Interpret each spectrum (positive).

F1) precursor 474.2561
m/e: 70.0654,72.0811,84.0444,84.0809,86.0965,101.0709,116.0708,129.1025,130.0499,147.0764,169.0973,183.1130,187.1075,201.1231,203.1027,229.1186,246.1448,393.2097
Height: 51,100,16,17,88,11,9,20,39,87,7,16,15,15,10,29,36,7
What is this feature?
C20H36N5O8+; most likely C20H35N5O8 as [M+H]+. No structure assigned. (p = 0.74). Retention time: 77 s.
Peak assignments: 246.1448 C10H20N3O4+ | 229.1186 C10H17N2O4+ | 203.1027 C8H15N2O4+ | 201.1231 C9H17N2O3+ | 187.1075 C8H15N2O3+ | 183.1130 C9H15N2O2+ | 169.0973 C8H13N2O2+ | 147.0764 C5H11N2O3+ | 130.0499 C5H8NO3+ | 129.1025 C6H13N2O+ | 116.0708 C5H10NO2+ | 101.0709 C4H9N2O+ | 86.0965 C5H12N+ | 84.0809 C5H10N+ | 84.0444 C4H6NO+ | 72.0811 C4H10N+ | 70.0654 C4H8N+

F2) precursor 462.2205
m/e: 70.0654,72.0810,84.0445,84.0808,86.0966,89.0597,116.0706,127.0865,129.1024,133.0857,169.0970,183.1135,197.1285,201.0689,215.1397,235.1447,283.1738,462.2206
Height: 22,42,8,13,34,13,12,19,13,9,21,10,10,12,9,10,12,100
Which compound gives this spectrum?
Low-mass fragments fit 129.1024 C6H13N2O+, 127.0865 C6H11N2O+, 116.0706 C5H10NO2+, 89.0597 C4H9O2+, 86.0966 C5H12N+, 84.0808 C5H10N+, 84.0445 C4H6NO+, 72.0810 C4H10N+, 70.0654 C4H8N+. No confident formula. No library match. Retention time: 78 s.

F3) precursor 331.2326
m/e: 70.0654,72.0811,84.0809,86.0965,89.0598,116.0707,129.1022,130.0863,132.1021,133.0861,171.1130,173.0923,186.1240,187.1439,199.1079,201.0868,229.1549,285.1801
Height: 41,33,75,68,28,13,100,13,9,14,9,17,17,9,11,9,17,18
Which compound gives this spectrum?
Tentative composition C15H31N4O4+. A better scan would help confirm this. (p = 0.79). Retention time: 78 s.
Peak assignments: 285.1801 C14H25N2O4+ loss of CH6N2 | 229.1549 C11H21N2O3+ | 201.0868 C8H13N2O4+ | 199.1079 C9H15N2O3+ | 187.1439 C9H19N2O2+ | 186.1240 C8H16N3O2+ | 173.0923 C7H13N2O3+ | 171.1130 C8H15N2O2+ | 132.1021 C6H14NO2+ | 130.0863 C6H12NO2+ | 129.1022 C6H13N2O+ | 116.0707 C5H10NO2+ | 86.0965 C5H12N+ | 84.0809 C5H10N+ | 72.0811 C4H10N+ | 70.0654 C4H8N+

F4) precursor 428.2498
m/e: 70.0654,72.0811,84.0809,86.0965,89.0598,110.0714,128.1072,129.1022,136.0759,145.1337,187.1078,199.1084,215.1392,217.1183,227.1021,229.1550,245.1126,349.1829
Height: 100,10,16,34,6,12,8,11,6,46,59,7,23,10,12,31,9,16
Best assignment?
Low-mass fragments fit 145.1337 C7H17N2O+, 136.0759 C8H10NO+, 129.1022 C6H13N2O+, 128.1072 C7H14NO+, 89.0598 C4H9O2+, 86.0965 C5H12N+, 84.0809 C5H10N+, 72.0811 C4H10N+, 70.0654 C4H8N+. Formula candidates: C19H34N5O6+ 0.15. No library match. Retention time: 79 s.

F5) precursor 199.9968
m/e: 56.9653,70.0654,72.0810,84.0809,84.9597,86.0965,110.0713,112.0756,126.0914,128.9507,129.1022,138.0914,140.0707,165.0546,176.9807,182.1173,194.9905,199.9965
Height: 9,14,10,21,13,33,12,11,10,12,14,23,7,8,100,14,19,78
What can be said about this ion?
Likely inorganic or metal-containing ion. (p = 0.80). Retention time: 79 s.

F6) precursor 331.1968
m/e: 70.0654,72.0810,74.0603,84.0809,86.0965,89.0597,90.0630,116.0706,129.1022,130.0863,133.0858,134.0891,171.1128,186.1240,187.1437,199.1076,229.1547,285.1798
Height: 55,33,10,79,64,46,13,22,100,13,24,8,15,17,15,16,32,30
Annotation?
Tentative composition C14H27N4O5+. (p = 0.57). Retention time: 80 s.
Candidates for C14H26N4O5 [M+H]+, with the chance of each: 14% Lys-Ser-Pro, NCCCCC(N)C(=O)NC(CO)C(=O)N1CCCC1C(=O)O | 86% not listed
Peak assignments: 229.1547 C11H21N2O3+ | 199.1076 C9H15N2O3+ | 187.1437 C9H19N2O2+ | 186.1240 C8H16N3O2+ | 171.1128 C8H15N2O2+ | 130.0863 C6H12NO2+ | 129.1022 C6H13N2O+ | 116.0706 C5H10NO2+ | 89.0597 C4H9O2+ | 86.0965 C5H12N+ | 84.0809 C5H10N+ | 74.0603 C3H8NO+ | 72.0810 C4H10N+ | 70.0654 C4H8N+

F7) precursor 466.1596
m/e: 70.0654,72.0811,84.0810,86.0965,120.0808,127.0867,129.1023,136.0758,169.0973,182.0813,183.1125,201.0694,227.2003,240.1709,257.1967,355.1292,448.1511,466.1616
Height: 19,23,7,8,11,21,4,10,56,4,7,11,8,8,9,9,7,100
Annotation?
Mass differences fit H2O to 448.1511. Formula candidates: C24H24N3O7+ 0.54. The first would be C24H23N3O7 as [M+H]+. Under C24H24N3O7+: fragments: 448.1511 C24H22N3O6+, 355.1292 C19H19N2O5+, 201.0694 C16H9+, 183.1125 C9H15N2O2+, 182.0813 C9H12NO3+, 169.0973 C8H13N2O2+, 136.0758 C8H10NO+, 129.1023 C6H13N2O+, 127.0867 C6H11N2O+, 120.0808 C8H10N+, 86.0965 C5H12N+, 84.0810 C5H10N+, 72.0811 C4H10N+, 70.0654 C4H8N+. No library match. Retention time: 80 s.

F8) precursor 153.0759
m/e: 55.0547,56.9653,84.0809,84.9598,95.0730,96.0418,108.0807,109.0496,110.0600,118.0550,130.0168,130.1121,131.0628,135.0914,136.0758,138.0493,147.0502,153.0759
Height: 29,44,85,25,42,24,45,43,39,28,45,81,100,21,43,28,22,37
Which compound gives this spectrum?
Low-mass fragments fit 110.0600 C6H8NO+, 84.0809 C5H10N+. No confident formula. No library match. Retention time: 81 s.

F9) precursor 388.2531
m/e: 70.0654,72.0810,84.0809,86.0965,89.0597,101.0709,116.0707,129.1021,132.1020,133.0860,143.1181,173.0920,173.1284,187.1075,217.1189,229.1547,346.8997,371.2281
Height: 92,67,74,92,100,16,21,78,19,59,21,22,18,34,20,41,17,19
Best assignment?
Tentative composition C17H34N5O5+. A better scan would help confirm this. (p = 0.84). Retention time: 81 s.
Peak assignments: 371.2281 C17H31N4O5+ loss of NH3 | 229.1547 C11H21N2O3+ | 217.1189 C9H17N2O4+ | 187.1075 C8H15N2O3+ | 173.1284 C8H17N2O2+ | 173.0920 C7H13N2O3+ | 143.1181 C7H15N2O+ | 132.1020 C6H14NO2+ | 129.1021 C6H13N2O+ | 116.0707 C5H10NO2+ | 101.0709 C4H9N2O+ | 86.0965 C5H12N+ | 84.0809 C5H10N+ | 72.0810 C4H10N+ | 70.0654 C4H8N+

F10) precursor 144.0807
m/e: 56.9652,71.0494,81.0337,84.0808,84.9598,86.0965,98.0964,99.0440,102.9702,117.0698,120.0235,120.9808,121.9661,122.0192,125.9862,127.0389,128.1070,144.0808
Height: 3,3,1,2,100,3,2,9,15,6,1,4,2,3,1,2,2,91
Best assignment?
Tentative composition C10H10N+. Some main peaks are unassigned, so the spectrum may be mixed. Retention time: 82 s.

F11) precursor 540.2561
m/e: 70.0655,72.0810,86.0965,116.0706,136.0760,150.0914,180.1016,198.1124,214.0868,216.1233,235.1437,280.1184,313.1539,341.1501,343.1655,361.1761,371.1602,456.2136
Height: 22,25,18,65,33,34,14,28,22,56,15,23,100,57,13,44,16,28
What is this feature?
C25H38N3O10+; most likely C25H37N3O10 as [M+H]+. No structure assigned. Likely class: Carboxylic acids and derivatives. (p = 0.90). Retention time: 84 s.
Candidates for C25H37N3O10 [M+H]+, with the chance of each: 11% CC(C)C(NCC(=O)C(O)C(O)C(O)CO)C(=O)NC(Cc1ccc(O)cc1)C(=O)N1CCCC1C(=O)O (in silico) | 6% CC(C)C(NC(=O)C(Cc1ccc(O)cc1)NCC(=O)C(O)C(O)C(O)CO)C(=O)N1CCCC1C(=O)O (in silico) | 83% not listed
Peak assignments: 456.2136 C24H30N3O6+ loss of CH8O4 | 361.1761 C19H25N2O5+ | 343.1655 C19H23N2O4+ | 313.1539 C18H21N2O3+ | 280.1184 C14H18NO5+ | 235.1437 C13H19N2O2+ | 216.1233 C10H18NO4+ | 214.0868 C13H12NO2+ | 198.1124 C10H16NO3+ | 180.1016 C10H14NO2+ | 150.0914 C9H12NO+ | 136.0760 C8H10NO+ | 116.0706 C5H10NO2+ | 86.0965 C5H12N+ | 72.0810 C4H10N+ | 70.0655 C4H8N+

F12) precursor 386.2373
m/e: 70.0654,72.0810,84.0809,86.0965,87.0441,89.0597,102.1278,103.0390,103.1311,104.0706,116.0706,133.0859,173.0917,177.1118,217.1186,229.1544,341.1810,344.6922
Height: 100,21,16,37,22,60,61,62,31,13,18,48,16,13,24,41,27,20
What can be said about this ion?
Ion formula C16H36NO9+; adduct and structure open. A better scan would help confirm this. (p = 0.94). Retention time: 85 s.
Peak assignments: 341.1810 C14H29O9+ loss of C2H7N | 177.1118 C8H17O4+ | 103.0390 C4H7O3+ | 89.0597 C4H9O2+ | 87.0441 C4H7O2+

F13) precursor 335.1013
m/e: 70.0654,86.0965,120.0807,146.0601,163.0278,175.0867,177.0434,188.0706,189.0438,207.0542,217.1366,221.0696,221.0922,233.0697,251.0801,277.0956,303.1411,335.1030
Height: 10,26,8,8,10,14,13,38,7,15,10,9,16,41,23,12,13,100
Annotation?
Likely metal adduct ion. (p = 0.61). Retention time: 85 s.

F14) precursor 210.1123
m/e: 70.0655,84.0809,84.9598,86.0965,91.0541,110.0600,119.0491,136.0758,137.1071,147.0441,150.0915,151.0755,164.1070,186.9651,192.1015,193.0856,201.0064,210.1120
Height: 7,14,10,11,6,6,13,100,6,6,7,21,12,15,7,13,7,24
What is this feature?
Tentatively Tyrosine ethyl ester, CCOC(=O)C(N)Cc1ccc(O)cc1 (C11H15NO3, [M+H]+). (p = 0.58). Retention time: 88 s.
Candidates for C11H15NO3 [M+H]+, with the chance of each: 58% Tyrosine ethyl ester, CCOC(=O)C(N)Cc1ccc(O)cc1 | 42% not listed
Peak assignments: 210.1120 precursor | 193.0856 C11H13O3+ loss of NH3 | 192.1015 C11H14NO2+ loss of H2O | 164.1070 C10H14NO+ loss of CH2O2 | 151.0755 C9H11O2+ loss of C2H5NO | 150.0915 C9H12NO+ loss of C2H4O2 | 147.0441 C9H7O2+ loss of C2H9NO | 136.0758 C8H10NO+ loss of C3H6O2 | 119.0491 C8H7O+ loss of C3H9NO2 | 110.0600 C6H8NO+ | 91.0541 C7H7+ | 86.0965 C5H12N+ | 84.0809 C5H10N+ | 70.0655 C4H8N+

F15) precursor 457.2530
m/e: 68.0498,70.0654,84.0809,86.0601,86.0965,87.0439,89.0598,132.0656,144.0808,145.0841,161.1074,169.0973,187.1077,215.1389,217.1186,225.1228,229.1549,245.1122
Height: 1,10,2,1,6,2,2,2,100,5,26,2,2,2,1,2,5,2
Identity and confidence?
Low-mass fragments fit 161.1074 C10H13N2+, 144.0808 C10H10N+, 86.0965 C5H12N+, 70.0654 C4H8N+. Formula candidates: C22H37N2O8+ 0.25. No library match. Retention time: 89 s.

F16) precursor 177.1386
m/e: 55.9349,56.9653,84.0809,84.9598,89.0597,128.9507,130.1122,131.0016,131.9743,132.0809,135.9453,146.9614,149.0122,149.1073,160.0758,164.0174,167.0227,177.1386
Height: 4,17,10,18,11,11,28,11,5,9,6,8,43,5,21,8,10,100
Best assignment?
Tentative composition C11H17N2+. This ion alone may not settle the call. Some main peaks are unassigned, so the spectrum may be mixed. Retention time: 89 s.

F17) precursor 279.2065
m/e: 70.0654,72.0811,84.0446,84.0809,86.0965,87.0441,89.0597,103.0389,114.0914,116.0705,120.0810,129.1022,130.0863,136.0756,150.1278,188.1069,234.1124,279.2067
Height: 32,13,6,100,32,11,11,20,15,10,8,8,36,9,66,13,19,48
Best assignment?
Tentative composition C16H27N2O2+. (p = 0.78). Retention time: 89 s.
Peak assignments: 279.2067 precursor | 150.1278 C10H16N+ | 136.0756 C8H10NO+ | 130.0863 C6H12NO2+ | 129.1022 C6H13N2O+ | 120.0810 C8H10N+ | 116.0705 C5H10NO2+ | 114.0914 C6H12NO+ | 87.0441 C4H7O2+ | 86.0965 C5H12N+ | 84.0809 C5H10N+ | 84.0446 C4H6NO+ | 72.0811 C4H10N+ | 70.0654 C4H8N+

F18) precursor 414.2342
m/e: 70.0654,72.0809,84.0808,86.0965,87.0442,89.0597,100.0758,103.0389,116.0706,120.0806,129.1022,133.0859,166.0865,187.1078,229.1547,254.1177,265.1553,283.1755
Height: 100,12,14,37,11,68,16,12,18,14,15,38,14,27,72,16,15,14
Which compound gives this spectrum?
Tentative composition C18H32N5O6+. (p = 0.63). Retention time: 91 s.
Peak assignments: 283.1755 C13H23N4O3+ | 265.1553 C14H21N2O3+ | 254.1177 C16H16NO2+ | 229.1547 C11H21N2O3+ | 187.1078 C8H15N2O3+ | 166.0865 C9H12NO2+ | 129.1022 C6H13N2O+ | 120.0806 C8H10N+ | 116.0706 C5H10NO2+ | 103.0389 C4H7O3+ | 100.0758 C5H10NO+ | 89.0597 C4H9O2+ | 87.0442 C4H7O2+ | 86.0965 C5H12N+ | 84.0808 C5H10N+ | 72.0809 C4H10N+ | 70.0654 C4H8N+

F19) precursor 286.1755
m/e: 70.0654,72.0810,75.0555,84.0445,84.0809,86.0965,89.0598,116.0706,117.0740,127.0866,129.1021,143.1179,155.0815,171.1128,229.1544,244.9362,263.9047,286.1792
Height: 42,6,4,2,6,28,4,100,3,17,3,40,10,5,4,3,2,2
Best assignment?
[M+H]+ of C13H23N3O4; a weak lead is Ala-Val-Pro, CC(N)C(=O)NC(C(=O)N1CCCC1C(=O)O)C(C)C or something close to it. Likely class: Carboxylic acids and derivatives. (p = 0.52). Retention time: 91 s.
Candidates for C13H23N3O4 [M+H]+, with the chance of each: 45% Ala-Val-Pro, CC(N)C(=O)NC(C(=O)N1CCCC1C(=O)O)C(C)C | 4% Val-Ala-Pro, CC(NC(=O)C(N)C(C)C)C(=O)N1CCCC1C(=O)O | 4% CC(C)CC(N)C(=O)NCC(=O)N1CCCC1C(=O)O | 47% not listed
Peak assignments: 286.1792 precursor | 171.1128 C8H15N2O2+ | 155.0815 C7H11N2O2+ | 143.1179 C7H15N2O+ | 127.0866 C6H11N2O+ | 116.0706 C5H10NO2+ | 89.0598 C4H9O2+ | 86.0965 C5H12N+ | 84.0809 C5H10N+ | 72.0810 C4H10N+ | 70.0654 C4H8N+

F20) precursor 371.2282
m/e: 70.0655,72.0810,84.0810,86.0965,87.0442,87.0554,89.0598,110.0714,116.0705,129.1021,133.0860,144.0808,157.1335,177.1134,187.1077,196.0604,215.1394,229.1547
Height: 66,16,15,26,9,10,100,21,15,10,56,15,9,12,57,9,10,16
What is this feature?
Formula candidates: C17H31N4O5+ 0.51. The first would be C17H30N4O5 as [M+H]+. Under C17H31N4O5+: fragments: 229.1547 C11H21N2O3+, 215.1394 C10H19N2O3+, 196.0604 C9H10NO4+, 187.1077 C8H15N2O3+, 157.1335 C8H17N2O+, 144.0808 C10H10N+, 129.1021 C6H13N2O+, 116.0705 C5H10NO2+, 110.0714 C5H8N3+, 87.0554 C3H7N2O+, 87.0442 C4H7O2+, 86.0965 C5H12N+, 84.0810 C5H10N+, 72.0810 C4H10N+, 70.0655 C4H8N+. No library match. Retention time: 91 s.

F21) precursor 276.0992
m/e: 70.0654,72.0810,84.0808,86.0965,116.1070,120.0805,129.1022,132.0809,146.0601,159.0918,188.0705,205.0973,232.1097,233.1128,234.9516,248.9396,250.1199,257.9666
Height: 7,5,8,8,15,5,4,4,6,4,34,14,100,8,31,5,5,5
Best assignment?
Probably not a sample metabolite as such: calcium adduct ion, CaC9H20N2O5+. (p = 0.56). Retention time: 92 s.

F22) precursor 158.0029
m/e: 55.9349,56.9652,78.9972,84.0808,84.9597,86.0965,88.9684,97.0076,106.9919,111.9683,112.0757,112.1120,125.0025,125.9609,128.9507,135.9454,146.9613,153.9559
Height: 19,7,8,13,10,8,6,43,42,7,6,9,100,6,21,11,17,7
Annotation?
No confident formula. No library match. Retention time: 92 s.

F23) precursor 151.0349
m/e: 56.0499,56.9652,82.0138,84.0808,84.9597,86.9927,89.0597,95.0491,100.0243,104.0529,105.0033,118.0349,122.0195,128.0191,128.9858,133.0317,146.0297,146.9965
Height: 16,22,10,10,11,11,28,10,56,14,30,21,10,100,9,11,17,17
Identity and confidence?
Probably not a sample metabolite as such: magnesium adduct ion, MgC5H7N2O2+. A better scan would help confirm this. (p = 0.77). Retention time: 93 s.

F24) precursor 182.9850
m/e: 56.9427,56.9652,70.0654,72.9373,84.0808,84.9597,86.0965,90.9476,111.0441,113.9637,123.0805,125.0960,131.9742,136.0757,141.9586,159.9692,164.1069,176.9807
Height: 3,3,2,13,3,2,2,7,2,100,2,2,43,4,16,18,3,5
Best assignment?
Likely inorganic or metal-containing ion. (p = 0.80). Retention time: 93 s.

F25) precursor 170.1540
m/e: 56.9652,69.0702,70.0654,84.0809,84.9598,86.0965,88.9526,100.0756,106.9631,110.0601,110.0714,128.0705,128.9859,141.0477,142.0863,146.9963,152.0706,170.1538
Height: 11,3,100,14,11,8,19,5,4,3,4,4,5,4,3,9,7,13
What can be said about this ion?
C10H20NO+; most likely C10H19NO as [M+H]+. No structure assigned. (p = 0.79). Retention time: 93 s.
Peak assignments: 170.1538 precursor | 100.0756 C5H10NO+ loss of C5H10 | 86.0965 C5H12N+ loss of C5H8O | 84.0809 C5H10N+ loss of C5H10O | 70.0654 C4H8N+

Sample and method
Source: Homo sapiens
Acquired on: Q Exactive
Study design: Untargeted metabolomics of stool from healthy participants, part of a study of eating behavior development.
Sample metadata: material: stool; extract: ethanol-water (9:1); clinical group: healthy; method: C18 RP-UHPLC, Q Exactive, positive mode
Data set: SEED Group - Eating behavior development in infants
